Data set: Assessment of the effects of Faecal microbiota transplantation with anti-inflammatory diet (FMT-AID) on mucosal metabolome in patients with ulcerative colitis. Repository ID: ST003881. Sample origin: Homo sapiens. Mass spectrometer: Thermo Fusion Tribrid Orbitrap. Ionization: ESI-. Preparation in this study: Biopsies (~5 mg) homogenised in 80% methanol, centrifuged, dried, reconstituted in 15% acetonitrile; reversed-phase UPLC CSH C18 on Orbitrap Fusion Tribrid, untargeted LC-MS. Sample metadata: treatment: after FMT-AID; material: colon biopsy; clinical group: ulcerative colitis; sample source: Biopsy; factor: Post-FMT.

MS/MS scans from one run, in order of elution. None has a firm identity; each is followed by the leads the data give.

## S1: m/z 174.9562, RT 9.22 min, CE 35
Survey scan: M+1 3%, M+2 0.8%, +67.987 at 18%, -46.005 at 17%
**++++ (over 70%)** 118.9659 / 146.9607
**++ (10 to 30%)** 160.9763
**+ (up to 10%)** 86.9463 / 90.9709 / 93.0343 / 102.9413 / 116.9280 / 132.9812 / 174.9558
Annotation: Reads as calcium adduct ion (CaC3H3O6-). (p = 0.89)

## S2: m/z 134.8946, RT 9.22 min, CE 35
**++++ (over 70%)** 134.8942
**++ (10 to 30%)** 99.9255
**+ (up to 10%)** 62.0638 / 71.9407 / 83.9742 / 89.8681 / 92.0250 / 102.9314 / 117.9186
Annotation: Likely inorganic or metal-containing ion. (p = 0.80)

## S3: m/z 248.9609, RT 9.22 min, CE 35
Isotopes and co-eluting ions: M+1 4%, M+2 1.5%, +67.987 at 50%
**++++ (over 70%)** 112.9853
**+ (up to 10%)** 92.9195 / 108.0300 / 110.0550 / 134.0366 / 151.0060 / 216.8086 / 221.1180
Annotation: Reads as salt cluster ion (C4H2O6F3Na2-). A better scan would help confirm this. (p = 0.95)

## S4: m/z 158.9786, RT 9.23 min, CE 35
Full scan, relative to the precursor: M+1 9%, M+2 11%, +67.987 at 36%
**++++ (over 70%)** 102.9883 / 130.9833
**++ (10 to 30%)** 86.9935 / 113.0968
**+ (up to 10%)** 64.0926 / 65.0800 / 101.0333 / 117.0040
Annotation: Losses from the precursor: CO to 130.9833. No formula scored well. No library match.

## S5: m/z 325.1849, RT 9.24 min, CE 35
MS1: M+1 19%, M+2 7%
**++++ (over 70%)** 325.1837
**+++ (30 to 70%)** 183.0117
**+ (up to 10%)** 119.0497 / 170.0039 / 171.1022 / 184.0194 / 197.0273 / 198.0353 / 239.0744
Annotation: Tentatively 4-dodecan-6-ylbenzenesulfonic acid, CCCCCCC(CCCCC)c1ccc(S(=O)(=O)O)cc1 or a related isomer (C18H30O3S, [M-H]-). Likely class: Benzene and substituted derivatives. (p = 0.52).
Peaks:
325.1837: precursor
197.0273: C9H9O3S-
183.0117: C8H7O3S-
Possible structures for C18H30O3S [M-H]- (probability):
0.30 4-dodecan-3-ylbenzenesulfonic acid, CCCCCCCCCC(CC)c1ccc(S(=O)(=O)O)cc1
0.09 4-dodecan-2-ylbenzenesulfonic acid, CCCCCCCCCCC(C)c1ccc(S(=O)(=O)O)cc1
0.03 4-dodecan-6-ylbenzenesulfonic acid, CCCCCCC(CCCCC)c1ccc(S(=O)(=O)O)cc1
0.03 4-(4,6,8-trimethylnonan-3-yl)benzenesulfonic acid, CCC(c1ccc(S(=O)(=O)O)cc1)C(C)CC(C)CC(C)C
0.55 something else

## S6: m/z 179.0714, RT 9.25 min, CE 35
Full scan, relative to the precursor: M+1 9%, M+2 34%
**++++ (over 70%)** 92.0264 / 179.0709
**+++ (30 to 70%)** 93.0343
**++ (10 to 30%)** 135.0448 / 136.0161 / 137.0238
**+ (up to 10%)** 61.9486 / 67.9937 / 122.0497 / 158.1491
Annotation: [M-H]- of C10H12O3; best candidate, uncertain: Propylparaben, CCCOC(=O)c1ccc(O)cc1. (p = 0.63).
Peaks:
179.0709: precursor
137.0238: C7H5O3- (C3H6 lost)
136.0161: C7H4O3-•
135.0448: C8H7O2- (C2H4O lost)
93.0343: C6H5O- (C4H6O2 lost)
92.0264: C6H4O-•
Possible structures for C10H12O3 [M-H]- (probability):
0.63 Propylparaben, CCCOC(=O)c1ccc(O)cc1
0.06 Isopropylparaben, CC(C)OC(=O)c1ccc(O)cc1
0.04 propyl 3-hydroxybenzoate, CCCOC(=O)c1cccc(O)c1
0.27 something else

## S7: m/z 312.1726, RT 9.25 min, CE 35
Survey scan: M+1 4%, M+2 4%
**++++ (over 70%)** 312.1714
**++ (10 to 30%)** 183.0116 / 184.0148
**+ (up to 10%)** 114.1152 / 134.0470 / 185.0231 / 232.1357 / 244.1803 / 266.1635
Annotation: Likely formula C17H28O3S ([M-H]-, ion C17H27O3S-). What was isolated is the M+1 isotope of that ion. (p = 0.93)

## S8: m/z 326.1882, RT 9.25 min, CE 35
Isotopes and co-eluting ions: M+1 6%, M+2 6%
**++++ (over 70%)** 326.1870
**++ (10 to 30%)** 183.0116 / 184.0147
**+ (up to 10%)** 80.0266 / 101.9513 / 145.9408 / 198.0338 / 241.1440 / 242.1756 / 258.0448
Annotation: Composition C18H29O3S-; not identified further. What was isolated is the M+1 isotope of that ion.

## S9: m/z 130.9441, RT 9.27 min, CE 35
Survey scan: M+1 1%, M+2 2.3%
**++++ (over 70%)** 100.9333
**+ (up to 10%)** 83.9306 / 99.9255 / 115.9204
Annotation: Likely inorganic or metal-containing ion. (p = 0.80)

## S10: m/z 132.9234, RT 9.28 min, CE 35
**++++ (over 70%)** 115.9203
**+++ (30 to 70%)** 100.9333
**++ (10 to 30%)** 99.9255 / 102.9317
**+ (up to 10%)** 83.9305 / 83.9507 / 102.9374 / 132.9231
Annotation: Likely inorganic or metal-containing ion. (p = 0.80)

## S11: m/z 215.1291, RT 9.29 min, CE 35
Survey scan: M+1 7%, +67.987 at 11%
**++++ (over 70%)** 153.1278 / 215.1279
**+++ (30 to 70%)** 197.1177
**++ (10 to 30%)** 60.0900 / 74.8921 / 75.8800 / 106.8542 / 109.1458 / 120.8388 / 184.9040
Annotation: [M-H]- of C11H20O4; best candidate, uncertain: Undecanedioic acid, O=C(O)CCCCCCCCCC(=O)O.

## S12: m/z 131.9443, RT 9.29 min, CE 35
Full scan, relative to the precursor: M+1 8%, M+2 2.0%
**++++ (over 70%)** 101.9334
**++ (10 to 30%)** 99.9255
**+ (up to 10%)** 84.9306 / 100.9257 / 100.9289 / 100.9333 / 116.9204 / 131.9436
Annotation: Likely inorganic or metal-containing ion. (p = 0.80)

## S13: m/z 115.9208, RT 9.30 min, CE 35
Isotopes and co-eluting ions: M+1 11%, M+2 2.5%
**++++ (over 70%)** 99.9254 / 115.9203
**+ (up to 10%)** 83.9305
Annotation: Likely inorganic or metal-containing ion. A better scan would help confirm this. (p = 0.78)

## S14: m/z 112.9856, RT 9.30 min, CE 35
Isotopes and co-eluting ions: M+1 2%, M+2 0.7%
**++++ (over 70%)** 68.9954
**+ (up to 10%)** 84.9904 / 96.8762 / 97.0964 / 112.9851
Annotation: [M-H]- of C2HF3O2; best candidate, uncertain: Trifluoroacetic acid, O=C(O)C(F)(F)F. (p = 0.51).
Peaks:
112.9851: precursor
84.9904: CF3O- (CO lost)
68.9954: CF3- (CO2 lost)
Possible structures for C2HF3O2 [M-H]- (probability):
0.51 Trifluoroacetic acid, O=C(O)C(F)(F)F
0.17 2,2-difluoro-2-hydroxyacetyl fluoride, O=C(F)C(O)(F)F
0.05 difluoromethyl carbonofluoridate, O=C(F)OC(F)F
0.27 something else

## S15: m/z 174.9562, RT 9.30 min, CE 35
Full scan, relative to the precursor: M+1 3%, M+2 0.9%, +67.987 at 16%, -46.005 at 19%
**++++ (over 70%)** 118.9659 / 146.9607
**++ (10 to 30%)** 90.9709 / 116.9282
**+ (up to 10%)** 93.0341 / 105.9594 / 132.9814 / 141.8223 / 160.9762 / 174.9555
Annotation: Reads as calcium adduct ion (CaC3H3O6-). (p = 0.89)

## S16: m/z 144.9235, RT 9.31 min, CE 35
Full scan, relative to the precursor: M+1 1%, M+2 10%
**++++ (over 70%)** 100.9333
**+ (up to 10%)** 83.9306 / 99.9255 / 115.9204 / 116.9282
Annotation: Likely inorganic or metal-containing ion. (p = 0.80)

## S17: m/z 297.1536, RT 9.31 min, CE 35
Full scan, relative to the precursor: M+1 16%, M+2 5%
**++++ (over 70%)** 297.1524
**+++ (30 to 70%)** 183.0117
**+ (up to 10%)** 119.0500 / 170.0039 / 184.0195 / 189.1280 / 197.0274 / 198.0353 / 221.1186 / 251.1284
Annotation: Tentatively 4-decan-3-ylbenzenesulfonic acid, CCCCCCCC(CC)c1ccc(S(=O)(=O)O)cc1 or a related isomer (C16H26O3S, [M-H]-). (p = 0.50).
Peaks:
297.1524: precursor
197.0274: C9H9O3S-
189.1280: C13H17O-
184.0195: C8H8O3S-•
183.0117: C8H7O3S-
Possible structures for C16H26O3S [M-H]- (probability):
0.04 4-decan-3-ylbenzenesulfonic acid, CCCCCCCC(CC)c1ccc(S(=O)(=O)O)cc1
0.04 C10-LAS, CCCCCCC(CCC)c1ccc(S(=O)(=O)O)cc1
0.03 4-decan-2-ylbenzenesulfonic acid, CCCCCCCCC(C)c1ccc(S(=O)(=O)O)cc1
0.89 something else

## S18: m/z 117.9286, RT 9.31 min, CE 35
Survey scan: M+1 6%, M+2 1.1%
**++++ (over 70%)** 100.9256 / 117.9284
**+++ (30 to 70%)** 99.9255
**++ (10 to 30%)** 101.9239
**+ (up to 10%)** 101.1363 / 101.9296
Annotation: Likely inorganic or metal-containing ion. A better scan would help confirm this. (p = 0.78)

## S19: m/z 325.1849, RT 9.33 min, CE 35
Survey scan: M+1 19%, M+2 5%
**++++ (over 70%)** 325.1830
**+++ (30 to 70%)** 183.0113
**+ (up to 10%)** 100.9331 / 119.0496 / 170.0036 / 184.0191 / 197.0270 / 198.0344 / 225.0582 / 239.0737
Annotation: Tentatively 4-dodecan-6-ylbenzenesulfonic acid, CCCCCCC(CCCCC)c1ccc(S(=O)(=O)O)cc1 or a related isomer (C18H30O3S, [M-H]-). (p = 0.52).
Peaks:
325.1830: precursor
197.0270: C9H9O3S-
184.0191: C8H8O3S-•
183.0113: C8H7O3S-
Possible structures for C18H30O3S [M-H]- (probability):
0.30 4-dodecan-3-ylbenzenesulfonic acid, CCCCCCCCCC(CC)c1ccc(S(=O)(=O)O)cc1
0.09 4-dodecan-2-ylbenzenesulfonic acid, CCCCCCCCCCC(C)c1ccc(S(=O)(=O)O)cc1
0.03 4-dodecan-6-ylbenzenesulfonic acid, CCCCCCC(CCCCC)c1ccc(S(=O)(=O)O)cc1
0.03 4-(4,6,8-trimethylnonan-3-yl)benzenesulfonic acid, CCC(c1ccc(S(=O)(=O)O)cc1)C(C)CC(C)CC(C)C
0.55 something else

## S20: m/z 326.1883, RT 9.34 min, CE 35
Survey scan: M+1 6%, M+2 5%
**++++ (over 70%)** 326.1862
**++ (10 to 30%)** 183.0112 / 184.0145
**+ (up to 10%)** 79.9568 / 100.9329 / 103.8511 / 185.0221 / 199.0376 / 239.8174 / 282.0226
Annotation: Likely formula C18H30O3S ([M-H]-, ion C18H29O3S-). What was isolated is the M+1 isotope of that ion. (p = 0.93)

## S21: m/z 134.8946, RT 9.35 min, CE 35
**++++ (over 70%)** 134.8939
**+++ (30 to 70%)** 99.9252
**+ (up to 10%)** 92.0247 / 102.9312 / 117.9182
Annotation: Likely inorganic or metal-containing ion. (p = 0.80)

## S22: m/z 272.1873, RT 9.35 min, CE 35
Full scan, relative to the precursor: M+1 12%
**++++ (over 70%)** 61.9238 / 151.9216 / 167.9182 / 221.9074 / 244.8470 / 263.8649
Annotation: Composition C14H26NO4-; not identified further. A better scan would help confirm this. Much of the strong signal is not assigned to this ion.

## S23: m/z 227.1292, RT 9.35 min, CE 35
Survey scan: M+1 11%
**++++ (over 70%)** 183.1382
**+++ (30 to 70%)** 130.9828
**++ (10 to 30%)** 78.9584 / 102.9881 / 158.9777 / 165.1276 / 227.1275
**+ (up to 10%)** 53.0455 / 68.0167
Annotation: A weak lead: FA 12:2;O2, C12H20O4, [M-H]-. (p = 0.54).
Peaks:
227.1275: precursor
183.1382: C11H19O2- (CO2 lost)
165.1276: C11H17O- (CH2O3 lost)

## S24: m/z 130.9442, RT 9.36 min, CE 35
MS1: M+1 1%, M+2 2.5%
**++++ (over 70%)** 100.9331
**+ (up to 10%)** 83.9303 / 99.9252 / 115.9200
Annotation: Likely inorganic or metal-containing ion. (p = 0.80)

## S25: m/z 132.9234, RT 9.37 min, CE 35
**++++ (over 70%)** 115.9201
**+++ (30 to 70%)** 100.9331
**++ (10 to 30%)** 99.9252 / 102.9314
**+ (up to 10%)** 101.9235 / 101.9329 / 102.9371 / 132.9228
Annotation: Likely inorganic or metal-containing ion. (p = 0.80)

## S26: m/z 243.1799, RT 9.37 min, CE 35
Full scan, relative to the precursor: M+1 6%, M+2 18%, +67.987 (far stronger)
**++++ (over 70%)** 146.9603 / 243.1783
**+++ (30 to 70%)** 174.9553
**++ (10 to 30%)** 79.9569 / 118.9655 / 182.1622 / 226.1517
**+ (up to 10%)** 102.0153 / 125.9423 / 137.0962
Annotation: Composition C13H24NO3-; not identified further. What was isolated is the M+1 isotope of that ion.

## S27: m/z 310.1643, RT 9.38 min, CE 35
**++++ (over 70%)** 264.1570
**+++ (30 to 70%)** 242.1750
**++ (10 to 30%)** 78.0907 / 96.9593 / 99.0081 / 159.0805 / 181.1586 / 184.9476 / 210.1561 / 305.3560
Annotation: Losses from the precursor: CH2O2 to 264.1570. No formula scored well. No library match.

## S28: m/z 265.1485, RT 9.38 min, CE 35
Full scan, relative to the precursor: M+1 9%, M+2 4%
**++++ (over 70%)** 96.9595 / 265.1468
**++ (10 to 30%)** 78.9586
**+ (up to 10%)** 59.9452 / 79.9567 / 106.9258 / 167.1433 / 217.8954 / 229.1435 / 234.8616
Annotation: [M-H]- of C12H26O4S; probably Dodecyl sulfate, CCCCCCCCCCCCOS(=O)(=O)O or a near isomer. (p = 0.90).
Peaks:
265.1468: precursor
229.1435: C12H21O4- (H4S lost)
96.9595: HO4S-
Possible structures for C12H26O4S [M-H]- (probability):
0.90 Dodecyl sulfate, CCCCCCCCCCCCOS(=O)(=O)O
0.10 something else

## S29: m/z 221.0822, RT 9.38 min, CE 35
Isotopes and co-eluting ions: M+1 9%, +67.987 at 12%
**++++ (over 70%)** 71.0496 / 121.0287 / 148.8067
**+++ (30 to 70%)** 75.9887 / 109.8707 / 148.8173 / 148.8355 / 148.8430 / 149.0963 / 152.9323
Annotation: Best ion formula, uncertain: C12H13O4-. Much of the strong signal is not assigned to this ion.

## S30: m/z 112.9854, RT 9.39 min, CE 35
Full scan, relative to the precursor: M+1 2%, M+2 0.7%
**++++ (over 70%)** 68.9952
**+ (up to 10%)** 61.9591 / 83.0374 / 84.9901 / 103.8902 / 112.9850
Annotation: [M-H]- of C2HF3O2; best candidate, uncertain: Trifluoroacetic acid, O=C(O)C(F)(F)F. (p = 0.60).
Peaks:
112.9850: precursor
84.9901: CF3O- (CO lost)
68.9952: CF3- (CO2 lost)
Possible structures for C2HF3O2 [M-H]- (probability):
0.60 Trifluoroacetic acid, O=C(O)C(F)(F)F
0.40 something else

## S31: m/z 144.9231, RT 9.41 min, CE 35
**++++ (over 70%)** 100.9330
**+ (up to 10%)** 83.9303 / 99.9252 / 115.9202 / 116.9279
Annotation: Likely inorganic or metal-containing ion. (p = 0.80)

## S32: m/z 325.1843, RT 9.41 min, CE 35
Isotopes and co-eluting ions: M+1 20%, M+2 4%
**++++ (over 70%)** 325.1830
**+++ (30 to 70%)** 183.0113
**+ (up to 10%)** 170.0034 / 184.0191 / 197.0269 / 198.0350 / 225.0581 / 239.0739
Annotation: Tentatively 4-dodecan-6-ylbenzenesulfonic acid, CCCCCCC(CCCCC)c1ccc(S(=O)(=O)O)cc1 or a related isomer (C18H30O3S, [M-H]-). (p = 0.52).
Peaks:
325.1830: precursor
197.0269: C9H9O3S-
184.0191: C8H8O3S-•
183.0113: C8H7O3S-
Possible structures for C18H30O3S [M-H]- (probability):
0.30 4-dodecan-3-ylbenzenesulfonic acid, CCCCCCCCCC(CC)c1ccc(S(=O)(=O)O)cc1
0.09 4-dodecan-2-ylbenzenesulfonic acid, CCCCCCCCCCC(C)c1ccc(S(=O)(=O)O)cc1
0.03 4-dodecan-6-ylbenzenesulfonic acid, CCCCCCC(CCCCC)c1ccc(S(=O)(=O)O)cc1
0.03 4-(4,6,8-trimethylnonan-3-yl)benzenesulfonic acid, CCC(c1ccc(S(=O)(=O)O)cc1)C(C)CC(C)CC(C)C
0.55 something else

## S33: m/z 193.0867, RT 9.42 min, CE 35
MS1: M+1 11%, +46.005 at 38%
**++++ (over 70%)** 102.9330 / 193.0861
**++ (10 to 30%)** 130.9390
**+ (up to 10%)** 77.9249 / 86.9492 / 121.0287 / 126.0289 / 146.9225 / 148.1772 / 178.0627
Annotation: Best ion formula, uncertain: C11H13O3-. Much of the strong signal is not assigned to this ion.

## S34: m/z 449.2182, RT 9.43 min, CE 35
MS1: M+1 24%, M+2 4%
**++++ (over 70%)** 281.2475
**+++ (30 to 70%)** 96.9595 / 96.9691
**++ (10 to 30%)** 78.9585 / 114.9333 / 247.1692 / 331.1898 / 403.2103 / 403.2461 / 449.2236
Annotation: Best ion formula, uncertain: C24H33O8-.
